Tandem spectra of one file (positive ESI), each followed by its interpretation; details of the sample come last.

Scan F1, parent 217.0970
78.995	4
85.983	8
91.983	8
95.007	9
97.007	4
98.993	6
100.988	6
104.014	5
116.049	5	C8H6N+
118.001	18
126.008	5
140.010	4
143.072	14
144.057	5
144.082	100	C10H10N+
147.007	8
147.959	5
155.065	6
Which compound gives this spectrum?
Best ion formula, uncertain: C12H13N2O2+. (p = 0.84). RT 1.7 min.

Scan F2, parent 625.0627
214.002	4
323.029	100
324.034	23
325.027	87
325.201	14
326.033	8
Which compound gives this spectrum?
Best ion formula, uncertain: C30H18NaO14+. This ion alone may not settle the call. (p = 0.64). RT 2.6 min.

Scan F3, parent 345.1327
79.022	9
119.049	7	C8H7O+
121.028	15	C7H5O2+
137.061	6	C8H9O2+
140.064	6
165.070	14	C13H9+
178.078	8
179.106	9	C11H15O2+
193.061	12
193.160	6
197.063	6
209.060	20	C14H9O2+
221.095	14	C16H13O+
235.107	19
239.046	10
239.067	15
240.074	7
249.088	8
253.126	7
263.069	7	C17H11O3+
263.111	33
267.107	28
281.117	52	C18H17O3+
291.100	11	C19H15O3+
309.114	100	C19H17O4+
310.118	31
327.117	9
327.190	7
Best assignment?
C19H21O6+; most likely C19H20O6 as [M+H]+. No structure assigned. (p = 0.79). RT 2.5 min.
Ranked candidates for C19H20O6 [M+H]+: CC1CC(=O)C2=C(C1)CC(O)C1(O)C2C(=O)c2cccc(O)c2C1O, p=0.14; other, p=0.86

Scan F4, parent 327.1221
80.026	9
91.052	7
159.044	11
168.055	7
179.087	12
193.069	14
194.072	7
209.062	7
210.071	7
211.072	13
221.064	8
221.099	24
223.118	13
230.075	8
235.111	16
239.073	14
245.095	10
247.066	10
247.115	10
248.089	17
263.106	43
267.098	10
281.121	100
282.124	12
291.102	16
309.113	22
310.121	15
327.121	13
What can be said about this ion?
Best ion formula, uncertain: C19H19O5+. RT 2.5 min.

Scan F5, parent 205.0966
86.003	14
90.047	7
91.056	73
100.036	8
115.055	55	C9H7+
116.062	9
118.065	36	C8H8N+ from *c1c[nH]c2ccccc12
128.049	7	C9H6N+
130.054	12
130.074	13
132.082	9	C9H10N+ from *Cc1c[nH]c2ccccc12
142.068	26
143.075	23
144.080	6
146.061	100	C9H8NO+
170.062	9
171.066	8
188.074	56
193.918	7
Which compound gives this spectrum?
Likely Tryptophan, NC(Cc1c[nH]c2ccccc12)C(=O)O (C11H12N2O2, [M+H]+). Class: Indoles and derivatives. (p = 0.81). RT 1.4 min.
Ranked candidates for C11H12N2O2 [M+H]+: Tryptophan, NC(Cc1c[nH]c2ccccc12)C(=O)O, p=0.81; other, p=0.19

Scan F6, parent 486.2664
84.044	33	C4H6NO+
96.044	14	C5H6NO+
98.060	9	C5H8NO+
126.056	78	C6H8NO2+
127.060	4
138.055	100	C7H8NO2+
139.056	9
139.075	6	C8H11O2+
144.068	55
153.092	17	C9H13O2+
168.065	27	C8H10NO3+
169.071	5	C5H13O6+
186.080	8
189.091	5	C12H13O2+
204.087	68	C8H14NO5+
209.083	4
247.156	5	C12H23O5+
265.182	13	C16H25O3+
283.194	17
293.050	4
Which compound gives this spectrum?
C24H40NO9+; most likely C24H39NO9 as [M+H]+. No structure assigned. Class: Organooxygen compounds. (p = 0.88). RT 2.8 min.

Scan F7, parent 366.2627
120.080	10	C8H10N+
121.088	15	C5H13O3+
134.097	24	C9H12N+
144.085	18
148.113	4	C10H14N+
149.083	5
158.101	5
177.150	7
178.160	6	C12H20N+
190.162	18
202.159	5	C14H20N+
206.160	4
232.168	5	C15H22NO+
248.169	5
262.182	12	C16H24NO2+
330.246	40	C21H32NO2+
331.245	6
348.255	100	C21H34NO3+
349.262	9
366.266	67	C21H36NO4+ (precursor)
Best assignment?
Best ion formula, uncertain: C21H36NO4+. (p = 0.65). RT 2.7 min.

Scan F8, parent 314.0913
97.004	4	C3HN2O2+
97.029	20	C5H5O2+
119.033	10	C4H7O4+
136.061	100
137.069	11
164.058	20	C6H6N5O+
169.021	6
178.068	5
179.037	9
314.088	7	C11H16N5O4S+ (precursor)
What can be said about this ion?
[M+H]+ of C11H15N5O4S; best candidate, uncertain: 5'-Deoxy-5'-(methylsulfinyl)adenosine, C[S+]([O-])CC1OC(n2cnc3c(N)ncnc32)C(O)C1O. Class: 5'-deoxyribonucleosides. (p = 0.68). RT 0.5 min.
Ranked candidates for C11H15N5O4S [M+H]+: 5'-Deoxy-5'-(methylsulfinyl)adenosine, C[S+]([O-])CC1OC(n2cnc3c(N)ncnc32)C(O)C1O, p=0.68; other, p=0.32

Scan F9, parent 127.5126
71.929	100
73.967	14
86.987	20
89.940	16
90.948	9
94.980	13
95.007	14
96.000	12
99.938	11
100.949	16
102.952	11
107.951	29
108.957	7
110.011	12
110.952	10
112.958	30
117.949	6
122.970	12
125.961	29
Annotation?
Reads as inorganic or metal-containing ion. A better scan would help confirm this. (p = 0.61). RT 7.9 min.

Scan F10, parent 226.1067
91.055	11	C7H7+
93.059	6
94.067	5	C6H8N+
95.085	13	C7H11+
105.044	15
107.086	7	C8H11+
108.081	8	C7H10N+
115.055	10	C9H7+
118.067	11	C8H8N+
119.071	6	C5H11O3+
120.078	5
121.064	8	C8H9O+
132.083	7
133.066	6	C9H9O+
134.059	7	C8H8NO+
134.096	15	C9H12N+
144.081	12	C10H10N+
146.062	33	C9H8NO+
147.068	65
148.071	8
160.081	8
162.092	100	C10H12NO+
163.092	10
180.103	34	C10H14NO2+
190.083	6
208.099	35	C11H14NO3+
209.102	11
226.107	35	C11H16NO4+ (precursor)
Which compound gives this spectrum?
Best ion formula, uncertain: C11H16NO4+. (p = 0.80). RT 1.8 min.

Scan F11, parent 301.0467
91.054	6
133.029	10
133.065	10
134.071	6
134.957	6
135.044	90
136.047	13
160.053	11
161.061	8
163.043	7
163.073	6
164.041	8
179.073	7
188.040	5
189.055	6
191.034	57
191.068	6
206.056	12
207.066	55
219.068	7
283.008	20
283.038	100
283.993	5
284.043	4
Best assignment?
Reads as metal adduct ion. (p = 0.68). RT 2.6 min.

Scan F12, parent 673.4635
123.080	6	C8H11O+
123.118	5	C9H15+
135.081	6	C9H11O+
135.119	4
153.092	6	C9H13O2+
159.117	8	C12H15+
161.134	5	C12H17+
203.141	4	C14H19O+
213.170	5
243.179	4
273.225	4
283.207	8	C20H27O+
301.217	10	C20H29O2+
319.228	36	C20H31O3+
320.226	11
337.239	100	C20H33O4+
338.242	17
Identity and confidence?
Best ion formula, uncertain: C40H65O8+. (p = 0.69). RT 3.0 min.

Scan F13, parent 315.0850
93.068	10	C7H9+
95.050	34	C6H7O+
105.045	36
107.050	16	C7H7O+
109.028	20	C6H5O2+
124.047	8
130.075	12
154.079	11
159.034	8
168.057	9
195.080	11	C14H11O+
197.063	16
209.033	12
211.082	10
213.092	11	C14H13O2+
215.030	10
224.082	9
225.091	11	C15H13O2+
233.045	26	C12H9O5+
239.077	12
240.077	13
251.072	9	C16H11O3+
269.083	42	C16H13O4+
280.079	9
287.095	40	C16H15O5+
288.101	13
297.078	100	C17H13O5+
298.076	31
Annotation?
Best ion formula, uncertain: C17H15O6+. (p = 0.76). RT 2.5 min.
Ranked candidates for C17H14O6 [M+H]+: Aflatoxicol B, COc1cc2c(c3oc(=O)c4c(c13)CCC4O)C1C=COC1O2, p=0.14; other, p=0.86

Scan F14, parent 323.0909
129.068	5
185.058	6	C12H9O2+
202.081	13
203.086	7	C16H11+
206.074	4
231.083	22
234.069	10
243.085	5
259.075	17	C18H11O2+
260.081	8
262.067	14
263.068	5
277.086	23	C18H13O3+
287.073	26	C19H11O3+
288.077	12
290.058	5
305.082	100	C19H13O4+
306.084	6
323.094	17	C19H15O5+ (precursor)
What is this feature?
C19H15O5+; most likely C19H14O5 as [M+H]+. No structure assigned. Class: Angucyclines. (p = 0.87). RT 3.0 min.
Ranked candidates for C19H14O5 [M+H]+: Tetrangomycin, CC1(O)CC(=O)c2c(ccc3c2C(=O)c2cccc(O)c2C3=O)C1, p=0.31; other, p=0.69

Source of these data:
Acquired on: Maxis II HD Bruker q-TOF
Material: 5-(hydroxymethyl)-6-(1-hydroxypropyl)-4-methoxypyran-2-one
Run type: standard
Study: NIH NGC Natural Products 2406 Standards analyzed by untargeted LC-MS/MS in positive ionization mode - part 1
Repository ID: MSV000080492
